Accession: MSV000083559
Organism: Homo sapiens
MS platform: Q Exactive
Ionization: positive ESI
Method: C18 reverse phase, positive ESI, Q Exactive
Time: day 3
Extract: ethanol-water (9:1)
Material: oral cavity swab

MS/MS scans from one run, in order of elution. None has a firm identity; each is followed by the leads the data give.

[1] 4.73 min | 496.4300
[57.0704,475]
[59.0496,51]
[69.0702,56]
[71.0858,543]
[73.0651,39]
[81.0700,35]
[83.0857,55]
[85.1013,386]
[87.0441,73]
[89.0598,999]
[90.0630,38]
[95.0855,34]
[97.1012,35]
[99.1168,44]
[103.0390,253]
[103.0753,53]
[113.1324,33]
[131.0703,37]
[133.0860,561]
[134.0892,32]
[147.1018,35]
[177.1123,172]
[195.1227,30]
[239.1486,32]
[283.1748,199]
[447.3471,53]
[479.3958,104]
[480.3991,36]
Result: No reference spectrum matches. No confident formula. Fragments with one fitting formula: 103.0390 C4H7O3+, 89.0598 C4H9O2+, 87.0441 C4H7O2+, 85.1013 C6H13+, 83.0857 C6H11+, 71.0858 C5H11+, 69.0702 C5H9+, 59.0496 C3H7O+, 57.0704 C4H9+.

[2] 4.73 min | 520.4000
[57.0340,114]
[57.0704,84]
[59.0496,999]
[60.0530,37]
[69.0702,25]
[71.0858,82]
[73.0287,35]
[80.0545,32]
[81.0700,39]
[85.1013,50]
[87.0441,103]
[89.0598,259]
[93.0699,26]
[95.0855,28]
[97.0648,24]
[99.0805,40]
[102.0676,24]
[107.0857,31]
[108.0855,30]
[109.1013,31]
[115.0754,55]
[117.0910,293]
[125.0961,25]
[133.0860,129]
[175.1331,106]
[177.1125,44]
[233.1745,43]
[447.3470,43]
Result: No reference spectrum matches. No confident formula. Fragments with one fitting formula: 89.0598 C4H9O2+, 87.0441 C4H7O2+, 71.0858 C5H11+, 59.0496 C3H7O+, 57.0704 C4H9+, 57.0340 C3H5O+.

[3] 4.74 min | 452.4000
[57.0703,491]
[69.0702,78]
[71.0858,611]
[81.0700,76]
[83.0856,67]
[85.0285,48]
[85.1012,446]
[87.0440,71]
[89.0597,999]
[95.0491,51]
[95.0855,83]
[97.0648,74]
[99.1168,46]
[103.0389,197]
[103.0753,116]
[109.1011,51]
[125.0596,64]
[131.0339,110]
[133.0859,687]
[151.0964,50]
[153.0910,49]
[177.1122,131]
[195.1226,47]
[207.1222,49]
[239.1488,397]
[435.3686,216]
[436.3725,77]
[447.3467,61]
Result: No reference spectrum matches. No confident formula. Fragments with one fitting formula: 109.1011 C8H13+, 103.0389 C4H7O3+, 95.0855 C7H11+, 89.0597 C4H9O2+, 87.0440 C4H7O2+, 85.1012 C6H13+, 83.0856 C6H11+, 81.0700 C6H9+, 71.0858 C5H11+, 69.0702 C5H9+, 57.0703 C4H9+.

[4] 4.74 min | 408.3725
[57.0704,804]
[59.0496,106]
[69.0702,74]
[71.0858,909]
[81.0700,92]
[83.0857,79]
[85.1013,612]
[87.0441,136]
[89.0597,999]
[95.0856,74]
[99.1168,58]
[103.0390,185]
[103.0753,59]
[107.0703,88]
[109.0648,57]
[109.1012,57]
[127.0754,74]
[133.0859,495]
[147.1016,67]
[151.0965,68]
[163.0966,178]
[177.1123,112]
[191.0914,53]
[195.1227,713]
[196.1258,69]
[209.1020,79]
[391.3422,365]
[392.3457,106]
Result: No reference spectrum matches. No confident formula. Fragments with one fitting formula: 109.1012 C8H13+, 107.0703 C4H11O3+, 103.0390 C4H7O3+, 99.1168 C7H15+, 95.0856 C7H11+, 89.0597 C4H9O2+, 87.0441 C4H7O2+, 85.1013 C6H13+, 83.0857 C6H11+, 81.0700 C6H9+, 71.0858 C5H11+, 69.0702 C5H9+, 59.0496 C3H7O+, 57.0704 C4H9+.

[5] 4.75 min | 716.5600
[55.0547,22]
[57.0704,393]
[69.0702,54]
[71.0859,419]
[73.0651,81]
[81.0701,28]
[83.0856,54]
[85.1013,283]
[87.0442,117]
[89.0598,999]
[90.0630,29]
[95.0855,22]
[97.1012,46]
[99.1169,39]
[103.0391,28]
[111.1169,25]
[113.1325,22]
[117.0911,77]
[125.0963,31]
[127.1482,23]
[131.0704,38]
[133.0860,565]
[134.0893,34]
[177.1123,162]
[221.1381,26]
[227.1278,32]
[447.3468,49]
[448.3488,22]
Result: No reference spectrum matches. No confident formula. Fragments with one fitting formula: 89.0598 C4H9O2+, 87.0442 C4H7O2+, 85.1013 C6H13+, 83.0856 C6H11+, 71.0859 C5H11+, 69.0702 C5H9+, 57.0704 C4H9+.

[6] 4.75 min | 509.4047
[57.0704,292] (C4H9+)
[69.0702,46] (C5H9+)
[71.0859,309] (C5H11+)
[73.0651,49] (C4H9O+)
[81.0701,58] (C6H9+)
[83.0858,33]
[85.1013,190] (C6H13+)
[87.0442,43] (C4H7O2+)
[89.0598,999]
[90.0630,38]
[95.0856,46] (C7H11+)
[97.1012,38]
[99.0441,44] (C5H7O2+)
[107.0855,50] (C8H11+)
[109.1013,61] (C8H13+)
[117.0913,35]
[121.1012,39]
[125.0963,39]
[127.1117,36]
[133.0860,509]
[134.0892,31]
[147.1168,29]
[149.0967,30]
[149.1326,32]
[163.1119,29]
[177.1123,104]
[209.1175,45] (C12H17O3+)
[283.1757,36]
Result: C27H57O8+; most likely C27H56O8 as [M+H]+. No structure assigned. Class: Organooxygen compounds. This scan alone may not settle the call. Confidence 0.92.
Structure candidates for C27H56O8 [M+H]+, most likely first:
CCCCCCCCCCCCCOCCOCCOCCOCCOCCOCCOCCO 30%
CC(C)CCCCCCCCCCOCCOCCOCCOCCOCCOCCOCCO 9%
not listed 61%

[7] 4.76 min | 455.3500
[57.0703,434] (C4H9+)
[69.0702,96] (C5H9+)
[71.0858,403] (C5H11+)
[73.0286,128] (C3H5O2+)
[80.0546,93]
[81.0700,179] (C6H9+)
[83.0856,85] (C6H11+)
[85.1012,229] (C6H13+)
[87.0441,139] (C4H7O2+)
[89.0597,999]
[93.0699,199] (C7H9+)
[95.0855,203] (C7H11+)
[102.0674,84]
[107.0855,107] (C8H11+)
[109.1012,139] (C8H13+)
[119.0856,84] (C9H11+)
[121.1011,113]
[133.0859,521]
[133.1007,98]
[135.1168,118] (C10H15+)
[177.1124,181]
[189.1638,255] (C14H21+)
[207.1744,546] (C14H23O+)
[229.1587,432] (C16H21O+)
[233.1536,195] (C15H21O2+)
[247.1689,163] (C16H23O2+)
[437.3379,137] (C30H45O2+ loss of H2O)
[455.3528,352] (C30H47O3+ (precursor))
Result: Best ion formula, uncertain: C30H47O3+. This scan alone may not settle the call. Confidence 0.74.

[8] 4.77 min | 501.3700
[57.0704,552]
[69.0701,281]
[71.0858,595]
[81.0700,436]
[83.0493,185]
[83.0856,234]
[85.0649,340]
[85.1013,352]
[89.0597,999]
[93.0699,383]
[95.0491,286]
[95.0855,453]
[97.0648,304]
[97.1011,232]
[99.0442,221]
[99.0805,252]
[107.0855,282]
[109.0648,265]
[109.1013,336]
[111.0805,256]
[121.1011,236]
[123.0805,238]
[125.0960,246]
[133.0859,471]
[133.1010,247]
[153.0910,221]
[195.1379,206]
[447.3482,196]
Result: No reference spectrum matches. No confident formula. Fragments with one fitting formula: 109.1013 C8H13+, 107.0855 C8H11+, 97.1011 C7H13+, 95.0855 C7H11+, 93.0699 C7H9+, 89.0597 C4H9O2+, 85.1013 C6H13+, 83.0856 C6H11+, 81.0700 C6H9+, 71.0858 C5H11+, 69.0701 C5H9+, 57.0704 C4H9+.

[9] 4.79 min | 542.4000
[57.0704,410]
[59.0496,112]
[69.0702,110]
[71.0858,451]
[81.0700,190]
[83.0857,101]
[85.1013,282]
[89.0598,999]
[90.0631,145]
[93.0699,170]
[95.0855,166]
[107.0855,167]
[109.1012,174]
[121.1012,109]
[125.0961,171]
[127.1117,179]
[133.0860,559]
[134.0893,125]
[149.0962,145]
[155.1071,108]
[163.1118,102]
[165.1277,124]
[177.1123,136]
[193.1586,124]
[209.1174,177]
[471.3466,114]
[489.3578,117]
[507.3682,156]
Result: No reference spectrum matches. Candidate ion formulas, none certain: C30H56NO7+ (score 0.16, explains 92%). Fragments with one fitting formula: 109.1012 C8H13+, 107.0855 C8H11+, 95.0855 C7H11+, 93.0699 C7H9+, 89.0598 C4H9O2+, 85.1013 C6H13+, 83.0857 C6H11+, 81.0700 C6H9+, 71.0858 C5H11+, 69.0702 C5H9+, 59.0496 C3H7O+, 57.0704 C4H9+.

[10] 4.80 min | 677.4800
[57.0703,139] (C4H9+)
[59.0496,147] (C3H7O+)
[67.0545,127] (C5H7+)
[71.0859,211] (C5H11+)
[81.0701,211] (C6H9+)
[83.0855,149] (C6H11+)
[85.0649,126] (C5H9O+)
[89.0598,395] (C4H9O2+)
[93.0700,292] (C7H9+)
[95.0491,130] (C6H7O+)
[95.0856,291] (C7H11+)
[97.1010,126] (C7H13+)
[99.0441,138] (C5H7O2+)
[99.0802,130] (C6H11O+)
[105.0698,158] (C8H9+)
[107.0856,293] (C8H11+)
[109.1012,211] (C8H13+)
[119.0855,144] (C9H11+)
[121.1014,231]
[123.0804,176]
[125.0962,321]
[127.1117,141] (C8H15O+)
[133.0860,194]
[133.1014,202]
[147.1171,161] (C11H15+)
[151.1121,171] (C10H15O+)
[193.1214,131]
[677.4836,999] (C34H70NaO11+ (precursor))
Result: C34H70NaO11+; most likely C34H70O11 as [M+Na]+. No structure assigned. Another ion of the same compound would help confirm this. Confidence 0.86.

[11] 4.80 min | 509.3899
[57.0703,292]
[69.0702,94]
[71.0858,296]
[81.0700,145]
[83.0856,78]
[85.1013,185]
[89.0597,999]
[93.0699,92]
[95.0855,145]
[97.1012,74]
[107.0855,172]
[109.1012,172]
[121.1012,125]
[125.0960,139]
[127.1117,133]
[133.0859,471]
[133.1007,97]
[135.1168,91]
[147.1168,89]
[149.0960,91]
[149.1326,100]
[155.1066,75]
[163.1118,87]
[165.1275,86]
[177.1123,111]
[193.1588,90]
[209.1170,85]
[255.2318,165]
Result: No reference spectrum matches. No confident formula. Fragments with one fitting formula: 149.1326 C11H17+, 147.1168 C11H15+, 135.1168 C10H15+, 109.1012 C8H13+, 107.0855 C8H11+, 97.1012 C7H13+, 95.0855 C7H11+, 93.0699 C7H9+, 89.0597 C4H9O2+, 85.1013 C6H13+, 83.0856 C6H11+, 81.0700 C6H9+, 71.0858 C5H11+, 69.0702 C5H9+, 57.0703 C4H9+.

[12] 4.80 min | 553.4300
[57.0703,353] (C4H9+)
[69.0702,63] (C5H9+)
[71.0858,344] (C5H11+)
[73.0650,67] (C4H9O+)
[81.0700,121] (C6H9+)
[83.0856,71] (C6H11+)
[85.1013,184] (C6H13+)
[87.0442,90] (C4H7O2+)
[89.0598,999] (C4H9O2+)
[93.0700,114] (C7H9+)
[95.0856,109] (C7H11+)
[97.0648,57] (C6H9O+)
[97.1013,74] (C7H13+)
[99.0441,92] (C5H7O2+)
[103.0390,79] (C4H7O3+)
[107.0855,95] (C8H11+)
[109.0648,67] (C7H9O+)
[109.1013,86] (C8H13+)
[111.0806,57] (C7H11O+)
[121.1011,73]
[123.0804,57]
[125.0959,84]
[133.0859,523]
[145.1013,60] (C11H13+)
[151.0753,93] (C9H11O2+)
[163.1117,81] (C11H15O+)
[177.1125,124] (C8H17O4+)
[255.2321,85] (C16H31O2+)
Result: C29H61O9+; most likely C29H60O9 as [M+H]+. No structure assigned. Confidence 0.73.
Structure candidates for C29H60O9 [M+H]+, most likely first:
CCCCCCCCCCCCCOCCOCCOCCOCCOCCOCCOCCOCCO 8%
CCCCCCCCCCCCOCC(C)OCCOCCOCCOCCOCCOCCOCCO 6%
not listed 86%

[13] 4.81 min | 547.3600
[57.0703,52] (C4H9+)
[67.0546,54] (C5H7+)
[69.0702,53] (C5H9+)
[71.0857,63] (C5H11+)
[81.0701,102] (C6H9+)
[85.0649,48] (C5H9O+)
[89.0598,75]
[93.0698,71] (C7H9+)
[95.0492,45] (C6H7O+)
[95.0855,124] (C7H11+)
[97.0649,54] (C6H9O+)
[99.0443,47] (C5H7O2+)
[99.0803,51] (C6H11O+)
[107.0855,85] (C8H11+)
[109.0651,49] (C7H9O+)
[109.1014,83] (C8H13+)
[111.0805,48] (C7H11O+)
[119.0860,52] (C9H11+)
[121.1013,50]
[123.0805,50]
[125.0962,76]
[127.1116,55] (C8H15O+)
[133.0857,40]
[133.1012,48]
[135.1165,38] (C10H15+)
[151.1116,39] (C10H15O+)
[447.3447,37]
[547.3583,999] (C27H56KO8+ (precursor))
Result: C27H56KO8+; most likely C27H56O8 as [M+K]+. No structure assigned. Another ion of the same compound would help confirm this. Confidence 0.73.

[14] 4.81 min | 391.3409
[57.0704,695] (C4H9+)
[69.0702,79] (C5H9+)
[71.0858,771] (C5H11+)
[81.0701,119] (C6H9+)
[83.0856,66] (C6H11+)
[85.0648,55] (C5H9O+)
[85.1013,483] (C6H13+)
[87.0442,125] (C4H7O2+)
[89.0597,999]
[93.0699,106] (C7H9+)
[95.0854,90] (C7H11+)
[99.0803,91] (C6H11O+)
[107.0705,72] (C4H11O3+)
[107.0856,71] (C8H11+)
[109.0649,120] (C7H9O+)
[109.1012,72] (C8H13+)
[111.0804,58] (C7H11O+)
[121.1012,59]
[123.0415,85]
[125.0961,80]
[133.0859,427]
[147.1169,56] (C11H15+)
[149.0234,323]
[151.0966,73] (C6H15O4+)
[165.0889,67]
[177.1122,83]
[195.1227,367] (C8H19O5+)
[391.3414,55] (C22H47O5+ (precursor))
Result: Tentatively 2-[2-[2-(2-tetradecoxyethoxy)ethoxy]ethoxy]ethanol, CCCCCCCCCCCCCCOCCOCCOCCOCCO or a related isomer (C22H46O5, [M+H]+). Class: Organooxygen compounds. Confidence 0.61.
Structure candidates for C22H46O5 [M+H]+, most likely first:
2-[2-[2-(2-tetradecoxyethoxy)ethoxy]ethoxy]ethanol, CCCCCCCCCCCCCCOCCOCCOCCOCCO 61%
not listed 39%

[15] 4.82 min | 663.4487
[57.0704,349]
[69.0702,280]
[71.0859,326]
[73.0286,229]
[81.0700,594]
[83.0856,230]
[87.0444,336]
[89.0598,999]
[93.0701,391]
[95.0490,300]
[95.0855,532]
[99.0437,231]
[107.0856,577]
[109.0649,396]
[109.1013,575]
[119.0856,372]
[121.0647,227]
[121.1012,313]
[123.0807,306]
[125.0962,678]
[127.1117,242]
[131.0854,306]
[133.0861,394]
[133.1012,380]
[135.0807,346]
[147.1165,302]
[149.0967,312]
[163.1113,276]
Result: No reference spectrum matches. Candidate ion formulas, none certain: C38H63O9+ (score 0.08, explains 100%). Fragments with one fitting formula: 131.0854 C10H11+, 119.0856 C9H11+, 109.1013 C8H13+, 107.0856 C8H11+, 95.0855 C7H11+, 93.0701 C7H9+, 89.0598 C4H9O2+, 87.0444 C4H7O2+, 83.0856 C6H11+, 81.0700 C6H9+, 73.0286 C3H5O2+, 71.0859 C5H11+, 69.0702 C5H9+, 57.0704 C4H9+.

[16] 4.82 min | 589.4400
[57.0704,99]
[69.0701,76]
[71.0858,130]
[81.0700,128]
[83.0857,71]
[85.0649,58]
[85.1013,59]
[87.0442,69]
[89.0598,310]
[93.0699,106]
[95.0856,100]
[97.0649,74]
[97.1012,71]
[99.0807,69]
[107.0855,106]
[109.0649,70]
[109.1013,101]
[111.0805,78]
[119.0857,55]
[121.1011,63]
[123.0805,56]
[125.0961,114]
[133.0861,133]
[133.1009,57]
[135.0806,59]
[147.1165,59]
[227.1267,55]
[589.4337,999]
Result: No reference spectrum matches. Candidate ion formulas, none certain: C31H61N2O8+ (score 0.12, explains 100%). Fragments with one fitting formula: 119.0857 C9H11+, 109.1013 C8H13+, 107.0855 C8H11+, 97.1012 C7H13+, 95.0856 C7H11+, 93.0699 C7H9+, 89.0598 C4H9O2+, 87.0442 C4H7O2+, 85.1013 C6H13+, 83.0857 C6H11+, 81.0700 C6H9+, 71.0858 C5H11+, 69.0701 C5H9+, 57.0704 C4H9+.

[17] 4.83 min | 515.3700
[57.0703,196] (C4H9+)
[71.0859,154] (C5H11+)
[81.0701,283] (C6H9+)
[93.0699,227] (C7H9+)
[95.0492,187] (C6H7O+)
[95.0856,254] (C7H11+)
[97.0648,143] (C6H9O+)
[99.0441,139] (C5H7O2+)
[99.0805,148] (C6H11O+)
[107.0855,168] (C8H11+)
[109.0649,122] (C7H9O+)
[109.1013,193] (C8H13+)
[111.0804,157] (C7H11O+)
[119.0856,129] (C9H11+)
[121.1012,152]
[123.0807,117]
[125.0959,155]
[127.1119,121] (C8H15O+)
[133.1013,147]
[151.1120,163] (C10H15O+)
[153.0909,126]
[165.0913,145] (C10H13O2+)
[183.1017,345] (C10H15O3+)
[201.1484,351] (C11H21O3+)
[263.2002,151] (C17H27O2+)
[281.2106,278] (C17H29O3+)
[481.3543,131]
[515.3735,999] (C32H51O5+ (precursor))
Result: Best ion formula, uncertain: C32H51O5+. This scan alone may not settle the call. Confidence 0.74.

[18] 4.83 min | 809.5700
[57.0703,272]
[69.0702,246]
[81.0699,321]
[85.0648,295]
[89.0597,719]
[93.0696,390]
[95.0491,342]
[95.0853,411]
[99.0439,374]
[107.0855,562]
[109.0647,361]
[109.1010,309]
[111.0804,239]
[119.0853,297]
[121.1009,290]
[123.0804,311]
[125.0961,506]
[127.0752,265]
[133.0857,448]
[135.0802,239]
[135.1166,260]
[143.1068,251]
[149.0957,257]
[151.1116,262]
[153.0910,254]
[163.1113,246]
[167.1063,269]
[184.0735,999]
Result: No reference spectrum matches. No confident formula. Fragments with one fitting formula: 135.1166 C10H15+, 119.0853 C9H11+, 109.1010 C8H13+, 107.0855 C8H11+, 95.0853 C7H11+, 93.0696 C7H9+, 89.0597 C4H9O2+, 81.0699 C6H9+, 69.0702 C5H9+, 57.0703 C4H9+.

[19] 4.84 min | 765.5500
[57.0703,390] (C4H9+)
[71.0858,344] (C5H11+)
[73.0287,246] (C3H5O2+)
[81.0700,442] (C6H9+)
[85.1013,273] (C6H13+)
[87.0441,318] (C4H7O2+)
[89.0597,999]
[93.0700,470] (C7H9+)
[95.0855,404] (C7H11+)
[97.1013,249] (C7H13+)
[105.0698,259] (C8H9+)
[107.0855,465] (C8H11+)
[109.0647,364] (C7H9O+)
[109.1013,427] (C8H13+)
[119.0857,304] (C9H11+)
[121.1013,245]
[123.0803,304]
[125.0960,549]
[133.0857,488]
[135.0807,337]
[145.1008,322] (C11H13+)
[147.1167,325] (C11H15+)
[149.0962,307]
[151.1119,244] (C10H15O+)
[163.1116,289] (C11H15O+)
[167.1064,316] (C10H15O2+)
[447.3436,254] (C28H47O4+)
[765.5389,511]
Result: Best ion formula, uncertain: C44H77O10+. Confidence 0.58.
